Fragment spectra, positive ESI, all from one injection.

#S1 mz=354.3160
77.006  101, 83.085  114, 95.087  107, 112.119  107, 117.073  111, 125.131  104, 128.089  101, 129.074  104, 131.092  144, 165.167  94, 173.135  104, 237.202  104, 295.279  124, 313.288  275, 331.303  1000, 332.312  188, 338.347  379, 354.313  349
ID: Low-mass fragments fit 83.085 C6H11+. Formula: undetermined. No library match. Elutes at 432 s.

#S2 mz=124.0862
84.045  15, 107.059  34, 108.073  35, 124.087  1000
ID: The ion is C6H10N3+. A better scan would help confirm this. Elutes at 433 s.

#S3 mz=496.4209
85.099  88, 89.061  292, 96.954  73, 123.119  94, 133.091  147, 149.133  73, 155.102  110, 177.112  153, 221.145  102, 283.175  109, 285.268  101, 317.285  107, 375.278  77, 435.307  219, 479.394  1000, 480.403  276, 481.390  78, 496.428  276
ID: Ion C26H58NO7+, likely [M+NH4]+ of C26H54O7; structure open. Elutes at 438 s.

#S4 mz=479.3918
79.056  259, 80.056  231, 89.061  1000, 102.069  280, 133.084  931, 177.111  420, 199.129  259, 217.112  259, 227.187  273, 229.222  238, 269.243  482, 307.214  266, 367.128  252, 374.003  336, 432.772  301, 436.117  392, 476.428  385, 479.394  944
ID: The ion is C26H55O7+. A better scan would help confirm this. Elutes at 439 s.

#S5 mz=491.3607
95.085  81 "C7H11+", 98.984  78, 144.077  48, 149.137  74, 171.139  1000 "C10H19O2+", 172.139  170, 173.213  66, 177.114  79, 177.160  45, 255.232  98 "C16H31O2+", 281.728  49, 283.261  71 "C18H35O2+", 299.195  46, 303.154  46, 310.202  65, 429.309  53, 433.292  85, 433.780  51
ID: Ion formula probably C26H51O8+. A better scan would help confirm this. Elutes at 439 s.
Chance of each structure for C26H50O8 [M+H]+: 9% CCCCCCCCCCCCCCCC(=O)OCCOCCOCCOCCOCC(=O)O; 3% CCCCC(CC)C(=O)OCCOCCOCCOCCOCCOC(=O)C(CC)CCCC; 3% CCCCCCCC(=O)OCCOCCOCCOCCOCCOC(=O)CCCCCCC; 85% something else

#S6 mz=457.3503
81.068  7, 83.084  10, 107.069  8 "C4H11O3+", 109.099  12, 123.119  7, 131.039  6, 131.082  7, 133.087  6, 162.134  7, 225.222  8, 307.227  11, 307.262  138 "C20H35O2+", 308.267  23, 427.310  6, 442.386  12, 455.309  12, 455.337  15, 457.350  1000 "C26H49O6+ (precursor)"
ID: Ion formula probably C26H49O6+. A better scan would help confirm this. Elutes at 439 s.

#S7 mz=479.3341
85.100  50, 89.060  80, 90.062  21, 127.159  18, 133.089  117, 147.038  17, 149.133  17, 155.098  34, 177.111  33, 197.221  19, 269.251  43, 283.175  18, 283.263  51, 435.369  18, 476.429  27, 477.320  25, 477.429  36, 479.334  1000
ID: Ion formula probably C28H47O6+. A better scan would help confirm this. Elutes at 439 s.

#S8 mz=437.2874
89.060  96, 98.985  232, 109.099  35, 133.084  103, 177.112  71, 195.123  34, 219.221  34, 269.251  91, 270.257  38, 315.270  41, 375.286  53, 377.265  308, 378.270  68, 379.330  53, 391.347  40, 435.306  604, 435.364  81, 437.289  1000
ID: Ion formula probably C23H42NaO6+. A better scan would help confirm this. Elutes at 440 s.

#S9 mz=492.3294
89.060  103, 133.085  97, 144.077  44, 177.109  50, 239.239  62, 255.234  142, 283.263  1000 "C18H35O2+", 284.266  256
ID: Ion formula probably C28H46NO6+. A better scan would help confirm this. Elutes at 442 s.

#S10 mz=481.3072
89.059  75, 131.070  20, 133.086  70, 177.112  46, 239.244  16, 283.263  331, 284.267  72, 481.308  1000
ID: Low-mass fragments fit 131.070 C6H11O3+, 89.059 C4H9O2+. Possible markers: 89.059 (polyethylene glycol unit). Formula: undetermined. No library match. Elutes at 444 s.

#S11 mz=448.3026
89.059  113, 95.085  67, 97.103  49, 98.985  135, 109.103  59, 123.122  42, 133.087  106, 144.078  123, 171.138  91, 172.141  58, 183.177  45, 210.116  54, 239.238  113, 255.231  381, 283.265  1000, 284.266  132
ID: Ion formula probably C26H42NO5+. A better scan would help confirm this. Elutes at 444 s.

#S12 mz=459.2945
87.045  58, 89.060  167 "C4H9O2+", 133.087  180, 155.105  45, 177.111  137, 199.163  49, 265.156  40, 283.264  1000 "C18H35O2+", 284.267  180, 307.267  41, 459.295  845 "C24H43O8+ (precursor)"
ID: Ion formula probably C24H43O8+. A better scan would help confirm this. Elutes at 445 s.

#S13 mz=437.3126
89.061  265, 98.984  351, 125.104  45, 133.085  168, 146.095  44, 171.137  56 "C10H19O2+", 177.114  115, 221.139  82 "C10H21O5+", 267.172  62, 283.263  1000 "C18H35O2+", 284.268  85, 432.744  44
ID: Ion formula probably C22H45O8+. A better scan would help confirm this. Elutes at 446 s.

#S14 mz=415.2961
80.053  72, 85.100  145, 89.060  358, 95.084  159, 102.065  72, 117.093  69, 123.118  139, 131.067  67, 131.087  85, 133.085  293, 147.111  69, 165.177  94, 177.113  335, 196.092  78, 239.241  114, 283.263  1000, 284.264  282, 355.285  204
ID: Low-mass fragments fit 102.065 C3H8N3O+, 89.060 C4H9O2+, 85.100 C6H13+. Possible markers: 89.060 (polyethylene glycol unit). Formula: undetermined. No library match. Elutes at 446 s.

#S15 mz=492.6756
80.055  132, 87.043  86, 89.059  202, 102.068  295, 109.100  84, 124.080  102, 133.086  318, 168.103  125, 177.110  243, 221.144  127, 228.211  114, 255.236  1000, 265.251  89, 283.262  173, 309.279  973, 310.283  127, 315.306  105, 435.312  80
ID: Low-mass fragments fit 89.059 C4H9O2+. Possible markers: 89.059 (polyethylene glycol unit). Formula: undetermined. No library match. Elutes at 448 s.

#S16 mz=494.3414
89.060  405, 102.067  56, 133.086  391, 135.119  55, 146.097  58, 155.099  99, 177.112  201, 219.206  60, 255.233  524 "C16H31O2+", 256.237  51, 265.254  213, 283.178  172 "C15H25NO4+•", 283.268  152, 284.264  61, 285.213  55, 309.279  1000 "C20H37O2+", 310.282  316, 491.437  51
ID: Ion formula probably C26H49NNaO6+. A better scan would help confirm this. Elutes at 448 s.

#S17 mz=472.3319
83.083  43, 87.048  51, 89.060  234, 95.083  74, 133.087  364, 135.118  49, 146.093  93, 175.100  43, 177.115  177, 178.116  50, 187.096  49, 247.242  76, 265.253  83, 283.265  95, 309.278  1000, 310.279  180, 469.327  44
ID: Losses from the precursor: C6H10O5 to 310.279. Low-mass fragments fit 89.060 C4H9O2+. Possible markers: 89.060 (polyethylene glycol unit). Formula: undetermined. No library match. Elutes at 449 s.

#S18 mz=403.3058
255.234  109, 283.263  1000 "C18H35O2+", 284.267  100
ID: Tentatively 2-[2-(2-hexadecanoyloxyethoxy)ethoxy]acetic acid, CCCCCCCCCCCCCCCC(=O)OCCOCCOCC(=O)O or a related isomer (C22H42O6, [M+H]+). Elutes at 453 s.
Chance of each structure for C22H42O6 [M+H]+: 69% 2-[2-(2-hexadecanoyloxyethoxy)ethoxy]acetic acid, CCCCCCCCCCCCCCCC(=O)OCCOCCOCC(=O)O; 31% something else

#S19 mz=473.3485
89.061  54, 143.953  48, 221.137  48, 283.264  1000 "C18H35O2+", 284.263  48, 295.261  41, 392.812  51, 470.318  120, 471.320  177, 473.350  218 "C26H49O7+ (precursor)"
ID: Ion formula probably C26H49O7+. This ion alone may not settle the call. Elutes at 454 s.

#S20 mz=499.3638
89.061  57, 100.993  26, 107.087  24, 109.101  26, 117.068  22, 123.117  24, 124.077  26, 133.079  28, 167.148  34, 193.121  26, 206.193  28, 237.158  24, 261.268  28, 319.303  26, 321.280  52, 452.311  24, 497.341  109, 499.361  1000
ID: Low-mass fragments fit 123.117 C9H15+, 109.101 C8H13+. Formula: undetermined. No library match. Elutes at 454 s.

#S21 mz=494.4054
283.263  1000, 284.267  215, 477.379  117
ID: The ion is C26H56NO7+. Some main peaks are unassigned, so the spectrum may be mixed. Elutes at 455 s.

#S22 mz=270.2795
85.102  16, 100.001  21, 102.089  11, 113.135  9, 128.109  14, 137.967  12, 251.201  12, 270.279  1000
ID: The ion is C17H36NO+. A better scan would help confirm this. Elutes at 459 s.

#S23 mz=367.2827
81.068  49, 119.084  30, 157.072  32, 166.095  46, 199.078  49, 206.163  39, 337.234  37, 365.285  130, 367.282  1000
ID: Ion formula probably C20H40NaO4+. A better scan would help confirm this. Elutes at 460 s.

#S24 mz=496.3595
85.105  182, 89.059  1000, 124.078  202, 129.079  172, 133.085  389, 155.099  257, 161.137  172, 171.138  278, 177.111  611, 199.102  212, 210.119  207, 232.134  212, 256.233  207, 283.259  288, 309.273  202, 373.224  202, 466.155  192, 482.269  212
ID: Ion formula probably C28H50NO6+. A better scan would help confirm this. Elutes at 461 s.

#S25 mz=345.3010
89.063  52, 239.240  139, 283.263  1000 "C18H35O2+ loss of C2H6O2", 284.266  243
ID: Tentatively 2-(2-hydroxyethoxy)ethyl hexadecanoate, CCCCCCCCCCCCCCCC(=O)OCCOCCO or a related isomer (C20H40O4, [M+H]+). Class: Fatty Acyls. A better scan would help confirm this. Elutes at 461 s.
Chance of each structure for C20H40O4 [M+H]+: 59% 2-(2-hydroxyethoxy)ethyl hexadecanoate, CCCCCCCCCCCCCCCC(=O)OCCOCCO; 41% something else

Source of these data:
Species: Homo sapiens
Mass spectrometer: maXis impact HD
Preparation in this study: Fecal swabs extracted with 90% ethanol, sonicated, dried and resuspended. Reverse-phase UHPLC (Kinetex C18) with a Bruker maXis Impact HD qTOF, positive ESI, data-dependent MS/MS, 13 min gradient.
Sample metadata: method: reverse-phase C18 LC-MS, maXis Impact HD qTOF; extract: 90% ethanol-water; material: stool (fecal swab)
Title: American Gut Phase 1 - Metabolomics
Keywords: human, stool, fecal, metabolome
